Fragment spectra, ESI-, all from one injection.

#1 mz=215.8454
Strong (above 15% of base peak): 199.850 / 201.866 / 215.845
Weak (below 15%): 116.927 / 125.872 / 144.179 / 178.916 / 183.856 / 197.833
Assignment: Likely inorganic or metal-containing ion. Estimated probability 0.80. Retention time: 2438 s. Collision energy 21.5.

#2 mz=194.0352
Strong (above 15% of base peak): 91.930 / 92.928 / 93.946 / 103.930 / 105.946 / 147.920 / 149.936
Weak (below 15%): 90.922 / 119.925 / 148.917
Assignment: Likely inorganic or metal-containing ion. Estimated probability 0.80. The spectrum may be mixed. Retention time: 2438 s. Collision energy 21.5.

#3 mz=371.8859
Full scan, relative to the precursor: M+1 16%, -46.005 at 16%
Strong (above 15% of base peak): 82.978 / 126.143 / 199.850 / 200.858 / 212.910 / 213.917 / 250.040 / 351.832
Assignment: Likely inorganic or metal-containing ion. Estimated probability 0.80. Retention time: 2438 s. Collision energy 21.5.

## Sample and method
Organism or sample type: Solanum lycopersicum
Instrument: Thermo Q Exactive Plus Orbitrap
Run details: strain: Moneymaker; extract: isopropanol/chloroform/methanol lipid extraction; material: roots; treatment: hypoxia (48 h waterlogging); method: C30 reversed phase, negative mode; chromatography: Reversed phase; Thermo Accucore C30 (150 x 2.1mm,2.6um)
Project: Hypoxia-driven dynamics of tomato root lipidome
